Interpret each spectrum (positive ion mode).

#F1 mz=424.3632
>20% | 89.060 133.086 239.149 [C10H23O6+ (C12H27N lost)]
<20% | 151.097 [C6H15O4+] 177.112 195.123 [C8H19O5+]
ID: [M+NH4]+ of C22H46O6; probably Laureth-5, CCCCCCCCCCCCOCCOCCOCCOCCOCCO or a near isomer. Retention 648 s.
Chance of each structure for C22H46O6 [M+NH4]+: Laureth-5, CCCCCCCCCCCCOCCOCCOCCOCCOCCO 49%; CCCCCCCCCCC(C)OCCOCCOCCOCCOCCO 17%; CCCCCCCCCC(CC)OCCOCCOCCOCCOCCO 9%; CCCCCCCC(CCCC)OCCOCCOCCOCCOCCO 4%; none of these 21%

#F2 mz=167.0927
>20% | 125.082 [C5H9N4+ (C2H2O lost)]
<20% | 126.086 150.086 150.103 167.093 [precursor]
ID: Ion C7H11N4O+, likely [M+H]+ of C7H10N4O; structure open. Likely class: Organonitrogen compounds. Retention 755 s.
Chance of each structure for C7H10N4O [M+H]+: CC(=O)Nc1nc(C)nc(C)n1 (in silico) 9%; CC(=O)Nc1nnc(C)c(C)n1 (in silico) 7%; none of these 84%

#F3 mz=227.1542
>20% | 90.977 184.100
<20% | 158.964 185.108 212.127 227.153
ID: [M+H]+ of C15H18N2, probably N-Isopropyl-N-phenyl-p-phenylenediamine, CC(C)Nc1ccc(Nc2ccccc2)cc1. Much of the strong signal is not assigned to this ion. Retention 650 s.

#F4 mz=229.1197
>20% | 106.040 [C5H4N3+ (C6H9N3 lost)] 147.067 [C7H7N4+ (C4H6N2 lost)] 187.098 [C10H11N4+ (CH2N2 lost)] 188.092 188.105 [C10H12N4+•] 229.119 [precursor]
<20% | 122.071 [C6H8N3+ (C5H5N3 lost)] 147.078 [C8H9N3+•] 161.082 [C8H9N4+ (C3H4N2 lost)] 206.103
ID: Best ion formula, uncertain: C11H13N6+. Retention 779 s.

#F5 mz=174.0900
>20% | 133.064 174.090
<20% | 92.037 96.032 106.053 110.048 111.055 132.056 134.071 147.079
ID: Mass differences fit HCN to 147.079. No confident formula. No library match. Retention 722 s.

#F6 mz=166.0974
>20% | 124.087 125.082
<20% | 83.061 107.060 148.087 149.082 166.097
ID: Ion C8H12N3O+, likely [M+H]+ of C8H11N3O; structure open. Retention 666 s.

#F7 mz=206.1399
>20% | 112.087 [C5H10N3+ (C5H6N2 lost)] 122.071 [C6H8N3+ (C4H8N2 lost)] 148.087 [C8H10N3+ (C2H6N2 lost)] 163.098 [C8H11N4+ (C2H5N lost)] 164.093 [C7H10N5+ (C3H6 lost)] 165.113 [C8H13N4+ (C2H3N lost)] 174.090 [C9H10N4+•] 189.114 [C10H13N4+ (NH3 lost)] 191.143 206.140 [precursor]
ID: Best ion formula, uncertain: C10H16N5+. This ion alone may not settle the call. Retention 673 s.

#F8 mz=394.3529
>20% | 85.101 [C6H13+] 89.060 133.086 195.123 [C8H19O5+ (C13H29N lost)] 377.327 [C21H45O5+ (NH3 lost)] 394.349 [precursor]
<20% | 107.070 [C4H11O3+] 113.096 [C7H13O+] 151.097 [C6H15O4+] 177.112
ID: Ion C21H48NO5+, likely [M+NH4]+ of C21H44O5; structure open. This scan alone may not settle the call. Retention 650 s.
Chance of each structure for C21H44O5 [M+NH4]+: 2-[2-[2-(2-tridecoxyethoxy)ethoxy]ethoxy]ethanol, CCCCCCCCCCCCCOCCOCCOCCOCCO 12%; 2-[2-[2-(2-tridecan-7-yloxyethoxy)ethoxy]ethoxy]ethanol, CCCCCCC(CCCCCC)OCCOCCOCCOCCO 6%; CCCCCCCCCCCC(C)OCCOCCOCCOCCO (in silico) 4%; none of these 78%

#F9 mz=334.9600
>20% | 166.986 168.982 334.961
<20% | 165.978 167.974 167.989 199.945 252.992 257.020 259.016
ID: Likely inorganic or metal-containing ion. Retention 654 s.

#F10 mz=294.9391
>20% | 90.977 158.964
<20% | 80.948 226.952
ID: Likely inorganic or metal-containing ion. Retention 637 s.

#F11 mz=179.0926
>20% | 95.060 [C5H7N2+ (C3H4N2O lost)] 137.082 [C6H9N4+ (C2H2O lost)] 179.093 [precursor]
<20% | 96.056 [C4H6N3+ (C4H5NO lost)] 97.040 [C4H5N2O+ (C4H6N2 lost)] 110.071 [C5H8N3+ (C3H3NO lost)] 120.056 [C6H6N3+ (C2H5NO lost)] 136.087 [C7H10N3+ (HNCO lost)] 138.103 162.103
ID: Ion C8H11N4O+, likely [M+H]+ of C8H10N4O; structure open. Retention 668 s.

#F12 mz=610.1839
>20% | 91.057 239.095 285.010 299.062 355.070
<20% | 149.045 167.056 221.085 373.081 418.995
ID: Likely siloxane background ion. Retention 705 s.

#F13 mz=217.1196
>20% | 134.071 [C7H8N3+ (C3H5N3 lost)] 135.066 [C6H7N4+ (C4H6N2 lost)] 149.082 [C7H9N4+ (C3H4N2 lost)] 160.074 [C8H8N4+•] 161.082 [C8H9N4+ (C2H4N2 lost)] 175.098 [C9H11N4+ (CH2N2 lost)] 176.092 [C8H10N5+ (C2H3N lost)] 177.100 [C8H11N5+•] 200.092 217.120 [precursor]
ID: Best ion formula, uncertain: C10H13N6+. Retention 742 s.

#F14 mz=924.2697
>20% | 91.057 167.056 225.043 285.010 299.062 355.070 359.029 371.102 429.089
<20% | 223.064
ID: Likely siloxane background ion. Retention 783 s.

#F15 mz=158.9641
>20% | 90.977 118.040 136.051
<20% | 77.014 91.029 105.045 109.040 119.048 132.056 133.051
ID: No confident formula. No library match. Retention 780 s.

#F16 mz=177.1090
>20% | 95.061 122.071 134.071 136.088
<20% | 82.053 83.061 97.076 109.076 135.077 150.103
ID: No confident formula. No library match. Retention 760 s.

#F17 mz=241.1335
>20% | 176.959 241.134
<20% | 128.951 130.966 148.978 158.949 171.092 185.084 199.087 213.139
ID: Ion C15H17N2O+, likely [M+H]+ of C15H16N2O; structure open. Retention 785 s.

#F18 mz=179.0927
>20% | 137.082 [C6H9N4+ (C2H2O lost)]
<20% | 95.060 [C5H7N2+ (C3H4N2O lost)] 102.948 110.071 120.056 137.964 155.975 161.082 179.093 [precursor]
ID: Ion C8H11N4O+, likely [M+H]+ of C8H10N4O; structure open. Retention 900 s.

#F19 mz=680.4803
>20% | 383.141 [C22H24O4P+] 439.204 [C26H32O4P+] 495.266 [C30H40O4P+ (C12H27N lost)] 551.329 [C34H48O4P+ (C8H19N lost)] 607.392 [C38H56O4P+ (C4H11N lost)] 663.454 [C42H64O4P+ (NH3 lost)]
<20% | 327.078 [C18H16O4P+] 663.344
ID: [M+NH4]+ of C42H63O4P, probably Tris(2,4-di-tert-butylphenyl)phosphate, CC(C)(C)c1ccc(OP(=O)(Oc2ccc(C(C)(C)C)cc2C(C)(C)C)Oc2ccc(C(C)(C)C)cc2C(C)(C)C)c(C(C)(C)C)c1. Retention 761 s.
Chance of each structure for C42H63O4P [M+NH4]+: Tris(2,4-di-tert-butylphenyl)phosphate, CC(C)(C)c1ccc(OP(=O)(Oc2ccc(C(C)(C)C)cc2C(C)(C)C)Oc2ccc(C(C)(C)C)cc2C(C)(C)C)c(C(C)(C)C)c1 84%; none of these 16%

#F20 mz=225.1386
>20% | 166.065 [C12H8N+ (C3H9N lost)] 183.092 [C12H11N2+ (C3H6 lost)] 225.139 [precursor]
<20% | 113.964 137.082 141.959 142.962 167.073 179.093 182.084 [C12H10N2+•]
ID: Best ion formula, uncertain: C15H17N2+. The call may need more than this one scan. Retention 757 s.

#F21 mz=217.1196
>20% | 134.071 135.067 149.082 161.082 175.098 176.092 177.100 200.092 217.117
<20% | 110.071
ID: Mass differences fit NH3 to 200.092. Ranked ion formulas (unconfirmed): C9H17N2O4+ (56% of fragment height). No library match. Retention 669 s.

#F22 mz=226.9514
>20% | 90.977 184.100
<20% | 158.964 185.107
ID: Likely inorganic or metal-containing ion. Retention 642 s.

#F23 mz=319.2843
>20% | 89.060 151.097 [C6H15O4+ (C12H24 lost)]
<20% | 80.948 90.977 103.076 [C5H11O2+] 107.070 [C4H11O3+] 112.107 133.086 174.214
ID: [M+H]+ of C18H38O4; probably Triethylene Glycol Monododecyl Ether, CCCCCCCCCCCCOCCOCCOCCO or a near isomer. Likely class: Organooxygen compounds. Retention 651 s.
Chance of each structure for C18H38O4 [M+H]+: Triethylene Glycol Monododecyl Ether, CCCCCCCCCCCCOCCOCCOCCO 79%; none of these 21%

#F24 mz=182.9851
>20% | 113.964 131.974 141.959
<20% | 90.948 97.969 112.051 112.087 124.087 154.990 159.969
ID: Likely inorganic or metal-containing ion. Retention 656 s.

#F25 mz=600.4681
>20% | 89.060 [C4H9O2+] 133.086 [C6H13O3+] 177.112 [C8H17O4+] 415.255 [C18H39O10+ (C12H27N lost)]
<20% | 87.044 [C4H7O2+] 191.924 221.139 [C10H21O5+] 283.175 [C12H27O7+] 600.467 [precursor]
ID: [M+NH4]+ of C30H62O10; probably Polidocanol, CCCCCCCCCCCCOCCOCCOCCOCCOCCOCCOCCOCCOCCO or a near isomer. Retention 646 s.
Chance of each structure for C30H62O10 [M+NH4]+: Polidocanol, CCCCCCCCCCCCOCCOCCOCCOCCOCCOCCOCCOCCOCCO 86%; none of these 14%

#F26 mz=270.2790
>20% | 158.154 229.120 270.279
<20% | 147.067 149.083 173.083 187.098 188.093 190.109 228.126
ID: No confident formula. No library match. Retention 673 s.

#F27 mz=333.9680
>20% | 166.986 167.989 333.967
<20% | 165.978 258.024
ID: Likely inorganic or metal-containing ion. Retention 654 s.

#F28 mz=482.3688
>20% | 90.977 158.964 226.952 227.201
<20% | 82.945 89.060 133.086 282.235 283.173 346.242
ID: Ion C24H52NO8+, likely [M+NH4]+ of C24H48O8; structure open. Retention 637 s.

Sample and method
Mass spectrometer: Q Exactive
Study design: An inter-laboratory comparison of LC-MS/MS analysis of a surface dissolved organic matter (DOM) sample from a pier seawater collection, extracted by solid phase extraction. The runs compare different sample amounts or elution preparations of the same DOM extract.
Sample metadata: run type: blank
Study: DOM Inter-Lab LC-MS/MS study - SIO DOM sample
